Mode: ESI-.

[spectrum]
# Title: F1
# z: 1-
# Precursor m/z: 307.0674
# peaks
85.0285 → 72
96.9591 → 73
97.0286 → 79 = C5H5O2-
125.0237 → 141 = C6H5O3- loss of C5H10O7
141.0186 → 142 = C6H5O4- loss of C5H10O6
155.0345 → 74 = C7H7O4- loss of C4H8O6
159.0294 → 225 = C6H7O5- loss of C5H8O5
165.0401 → 136 = C5H9O6- loss of C6H6O4
167.0345 → 135 = C8H7O4- loss of C3H8O6
307.0668 → 999 = C11H15O10- (precursor)
Result: Ion formula probably C11H15O10-. Estimated probability 0.85. RT = 571 s

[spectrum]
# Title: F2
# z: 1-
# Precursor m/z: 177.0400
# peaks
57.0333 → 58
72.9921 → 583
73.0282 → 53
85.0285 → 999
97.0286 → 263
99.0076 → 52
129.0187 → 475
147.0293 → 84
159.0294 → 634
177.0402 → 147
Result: Ion formula probably C6H9O6-. This ion alone may not settle the call. RT = 581 s

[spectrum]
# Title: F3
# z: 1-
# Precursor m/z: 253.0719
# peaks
59.0128 → 462
71.0129 → 113
89.0235 → 147 = C3H5O3- loss of C9H8O3
101.0235 → 131 = C4H5O3- loss of C8H8O3
113.0235 → 63
119.0340 → 96
149.0600 → 134 = C9H9O2- loss of C3H4O4
165.0910 → 75
209.0816 → 999 = C11H13O4- loss of CO2
253.0711 → 90 = C12H13O6- (precursor)
Result: Likely formula C12H14O6 ([M-H]-, ion C12H13O6-). Estimated probability 0.71. RT = 607 s.
Candidates for C12H14O6 [M-H]-, with the chance of each: 2-[(2,5-dimethoxyphenyl)methyl]propanedioic acid, COc1ccc(OC)c(CC(C(=O)O)C(=O)O)c1, p=9% | 2-((3,4-Dimethoxyphenyl)methyl))propanedioic Acid, COc1ccc(CC(C(=O)O)C(=O)O)cc1OC, p=7% | none of these, p=84%

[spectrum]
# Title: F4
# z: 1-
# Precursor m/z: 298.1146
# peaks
72.0081 → 67
74.0237 → 115
118.0501 → 999 = C4H8NO3- loss of C6H12O6
Result: Likely formula C9H19NO7 ([M+HCOO]-, ion C10H20NO9-). Estimated probability 0.75. RT = 651 s.
Candidates for C9H19NO7 [M+HCOO]-, with the chance of each: CC(O)C(N)C(=O)OCC(O)C(O)C(O)CO (in silico), p=16% | none of these, p=84%

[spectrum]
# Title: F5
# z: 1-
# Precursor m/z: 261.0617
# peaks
75.0078 → 232
85.0286 → 326 = C4H5O2- loss of C6H8O6
125.0233 → 341
129.0187 → 259 = C5H5O4- loss of C5H8O4
131.0344 → 302 = C5H7O4- loss of C5H6O4
153.0189 → 220 = C7H5O4- loss of C3H8O4
183.0292 → 217 = C8H7O5- loss of C2H6O3
185.0451 → 339 = C8H9O5- loss of C2H4O3
243.0510 → 195 = C10H11O7- loss of H2O
261.0610 → 999 = C10H13O8- (precursor)
Result: The ion is C10H13O8-. Estimated probability 0.99. RT = 661 s

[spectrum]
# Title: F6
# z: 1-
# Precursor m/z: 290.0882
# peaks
59.0128 → 42
69.0333 → 21
84.0445 → 311
85.0283 → 25
170.0818 → 35 = C8H12NO3- loss of C3H4O5
198.0764 → 24 = C9H12NO4- loss of C2H4O4
228.0881 → 59 = C10H14NO5- loss of CH2O3
246.0985 → 286 = C10H16NO6- loss of CO2
272.0783 → 274 = C11H14NO7- loss of H2O
290.0888 → 999 = C11H16NO8- (precursor)
Result: Likely formula C11H17NO8 ([M-H]-, ion C11H16NO8-). Estimated probability 0.76. RT = 717 s.
Candidates for C11H17NO8 [M-H]-, with the chance of each: neodysiherbaine A, NC(CC1(C(=O)O)CC2OCC(O)C(O)C2O1)C(=O)O, p=39% | C=C(CC(=O)O)C(=O)NCC1OC(O)C(O)C(O)C1O, p=15% | COC1OC(CNC(=O)C=CC(=O)O)C(O)C(O)C1O, p=6% | none of these, p=40%

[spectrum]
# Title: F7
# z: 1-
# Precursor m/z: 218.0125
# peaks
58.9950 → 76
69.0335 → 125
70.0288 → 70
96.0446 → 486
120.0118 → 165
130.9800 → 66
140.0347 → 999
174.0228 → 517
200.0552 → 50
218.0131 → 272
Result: Neutral losses: CO2 to 174.0228. Candidate ion formulas, none certain: C7H8NO5S- (score 0.90, explains 55%). The first would be C7H9NO5S as [M-H]-. Assuming C7H8NO5S-: assigned ions: 174.0228 C6H8NO3S-, 140.0347 C6H6NO3-, 130.9800 C4H3O3S-, 120.0118 C3H6NO2S-, 96.0446 C5H6NO-. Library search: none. RT = 721 s

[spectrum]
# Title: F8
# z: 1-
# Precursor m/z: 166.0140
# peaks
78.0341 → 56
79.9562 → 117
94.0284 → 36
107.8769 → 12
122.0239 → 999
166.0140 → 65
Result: Neutral losses: CO2 to 122.0239. Candidate ion formulas, none certain: C7H4NO4- (score 0.75, explains 66%). The first would be C7H5NO4 as [M-H]-. Assuming C7H4NO4-: main product ions: 122.0239 C6H4NO2-, 78.0341 C5H4N-. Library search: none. RT = 749 s

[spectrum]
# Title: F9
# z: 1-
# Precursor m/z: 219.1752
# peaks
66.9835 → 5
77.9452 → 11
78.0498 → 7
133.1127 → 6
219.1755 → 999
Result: Ion formula probably C15H23O-. RT = 971 s

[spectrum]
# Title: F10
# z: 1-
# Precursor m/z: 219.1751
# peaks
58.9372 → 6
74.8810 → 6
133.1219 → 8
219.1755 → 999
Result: Ion formula probably C15H23O-. RT = 1047 s

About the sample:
Organism: Homo sapiens
Acquired on: Thermo Q Exactive HF hybrid Orbitrap
Preparation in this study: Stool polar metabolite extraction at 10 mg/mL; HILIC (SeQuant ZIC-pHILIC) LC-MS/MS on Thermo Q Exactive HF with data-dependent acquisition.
Sample metadata: material: feces; clinical group: not peanut allergic (tolerant); chromatography: HILIC; SeQuant ZIC-pHILIC (150 x 2.1 mm,5um); allergic infant: Tolerant 8 yrs
Title: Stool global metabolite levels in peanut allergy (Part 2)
